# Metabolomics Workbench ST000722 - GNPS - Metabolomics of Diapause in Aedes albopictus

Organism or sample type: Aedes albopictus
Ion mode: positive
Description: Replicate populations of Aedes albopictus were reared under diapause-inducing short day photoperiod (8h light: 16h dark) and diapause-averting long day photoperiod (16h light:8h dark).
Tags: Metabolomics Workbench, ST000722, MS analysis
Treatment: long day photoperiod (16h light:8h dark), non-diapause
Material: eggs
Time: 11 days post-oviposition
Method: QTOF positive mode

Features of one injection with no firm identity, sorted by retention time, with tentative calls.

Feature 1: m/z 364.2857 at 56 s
88.1129 = 1000 = C5H14N+ / 364.2847 = 763 = C22H38NO3+ precursor / 263.1312 = 36 / 88.0782 = 30
Which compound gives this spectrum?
Tentative composition C22H38NO3+. This scan alone may not settle the call. (p = 0.75)

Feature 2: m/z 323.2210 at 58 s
323.2201 = 1000 = C19H31O4+ precursor / 291.1967 = 605 = C18H27O3+ (CH4O lost) / 273.1877 = 207 / 175.1139 = 124 / 151.1131 = 91
179.1070 = 75 = C11H15O2+ / 207.1391 = 70 = C13H19O2+ / 193.1249 = 57 / 305.2468 = 51 / 305.2298 = 43
What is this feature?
Tentative composition C19H31O4+. This scan alone may not settle the call. (p = 0.84)

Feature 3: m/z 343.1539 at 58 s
163.0745 = 1000 = C10H11O2+ / 105.0337 = 240 = C7H5O+ / 343.1525 = 116 = C20H23O5+ precursor / 302.1446 = 40
Best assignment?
[M+H]+ of C20H22O5; best candidate, uncertain: Di(propylene glycol) dibenzoate, CC(COCC(C)OC(=O)c1ccccc1)OC(=O)c1ccccc1. (p = 0.69).
Structure candidates for C20H22O5 [M+H]+, most likely first: Di(propylene glycol) dibenzoate, CC(COCC(C)OC(=O)c1ccccc1)OC(=O)c1ccccc1, p=69%; 2-(2-benzoyloxypropoxy)propyl benzoate, CC(COC(=O)c1ccccc1)OCC(C)OC(=O)c1ccccc1, p=9%; 3-(3-benzoyloxypropoxy)propyl benzoate, O=C(OCCCOCCCOC(=O)c1ccccc1)c1ccccc1, p=8%; 2-(1-benzoyloxypropan-2-yloxy)propyl benzoate, CC(COC(=O)c1ccccc1)OC(C)COC(=O)c1ccccc1, p=8%; other, p=6%
